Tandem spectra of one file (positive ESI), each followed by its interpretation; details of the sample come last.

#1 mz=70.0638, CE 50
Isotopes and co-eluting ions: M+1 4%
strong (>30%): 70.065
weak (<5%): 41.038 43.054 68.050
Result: Best ion formula, uncertain: C4H8N+. tR 270 s.
Annotated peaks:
  m/z 70.065 C4H8N+ (precursor)
  m/z 43.054 C3H7+ (HCN lost)
  m/z 41.038 C3H5+ (CH3N lost)

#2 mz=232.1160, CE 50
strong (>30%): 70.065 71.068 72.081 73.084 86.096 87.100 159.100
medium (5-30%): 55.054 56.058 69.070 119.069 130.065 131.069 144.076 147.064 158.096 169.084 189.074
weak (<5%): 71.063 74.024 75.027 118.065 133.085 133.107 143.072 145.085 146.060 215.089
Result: The ion is C13H15N2O2+. The selected precursor is its M+1 isotope peak. The spectrum may be mixed. tR 270 s.

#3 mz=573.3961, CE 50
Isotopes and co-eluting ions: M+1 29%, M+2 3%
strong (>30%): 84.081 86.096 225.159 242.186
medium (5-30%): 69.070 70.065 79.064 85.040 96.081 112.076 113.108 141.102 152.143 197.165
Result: Candidate ion formulas, none certain: C27H53N6O7+ 0.72. If right, neutral C27H52N6O7, [M+H]+. If C27H53N6O7+: main product ions: 242.186 C12H24N3O2+, 225.159 C12H21N2O2+, 197.165 C11H21N2O+, 152.143 C10H18N+, 141.102 C7H13N2O+, 113.108 C6H13N2+, 112.076 C6H10NO+, 96.081 C6H10N+, 86.096 C5H12N+, 85.040 C3H5N2O+, 84.081 C5H10N+, 70.065 C4H8N+, 69.070 C5H9+. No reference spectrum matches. tR 269 s.

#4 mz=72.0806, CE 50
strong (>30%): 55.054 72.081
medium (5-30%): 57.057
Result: The ion is C4H10N+. May be an in-source fragment. tR 272 s.
Annotated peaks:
  m/z 72.081 C4H10N+ (precursor)
  m/z 55.054 C4H7+ (NH3 lost)

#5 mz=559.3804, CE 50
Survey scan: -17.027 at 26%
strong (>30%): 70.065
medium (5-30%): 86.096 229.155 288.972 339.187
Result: C26H51N6O7+; most likely C26H47N5O7 as [M+NH4]+. No structure assigned. A better scan would help confirm this. tR 273 s.
Annotated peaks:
  m/z 339.187 C12H27N4O7+
  m/z 229.155 C11H21N2O3+
  m/z 86.096 C5H12N+
  m/z 70.065 C4H8N+

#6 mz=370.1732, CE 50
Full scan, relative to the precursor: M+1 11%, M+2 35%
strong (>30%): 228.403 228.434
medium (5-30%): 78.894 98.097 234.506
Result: The ion is C15H29KN3O5+. Another ion of the same compound would help confirm this. Some main peaks are unassigned, so the spectrum may be mixed. tR 269 s.

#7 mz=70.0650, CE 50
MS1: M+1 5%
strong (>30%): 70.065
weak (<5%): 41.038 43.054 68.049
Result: The ion is C4H8N+. May be an in-source fragment. tR 272 s.
Annotated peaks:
  m/z 70.065 C4H8N+ (precursor)
  m/z 43.054 C3H7+ (HCN lost)
  m/z 41.038 C3H5+ (CH3N lost)

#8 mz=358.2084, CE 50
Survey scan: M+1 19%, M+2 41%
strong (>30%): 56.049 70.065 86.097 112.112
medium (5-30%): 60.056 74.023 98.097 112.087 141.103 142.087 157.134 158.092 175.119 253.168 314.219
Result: C15H28N5O5+; most likely C15H27N5O5 as [M+H]+. No structure assigned. tR 269 s.
Annotated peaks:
  m/z 314.219 C14H28N5O3+ (CO2 lost)
  m/z 175.119 C6H15N4O2+
  m/z 158.092 C6H12N3O2+
  m/z 157.134 C8H17N2O+
  m/z 142.087 C7H12NO2+
  m/z 141.103 C7H13N2O+
  m/z 112.112 C7H14N+
  m/z 112.087 C5H10N3+
  m/z 98.097 C6H12N+
  m/z 86.097 C5H12N+
  m/z 74.023 C2H4NO2+
  m/z 70.065 C4H8N+
  m/z 56.049 C3H6N+

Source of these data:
Organism: Escherichia coli
Acquired on: Thermo Orbitrap Exploris 240
Strain: clinical isolate
Time: 2 h
Treatment: untreated growth control
Material: culture supernatant
Project: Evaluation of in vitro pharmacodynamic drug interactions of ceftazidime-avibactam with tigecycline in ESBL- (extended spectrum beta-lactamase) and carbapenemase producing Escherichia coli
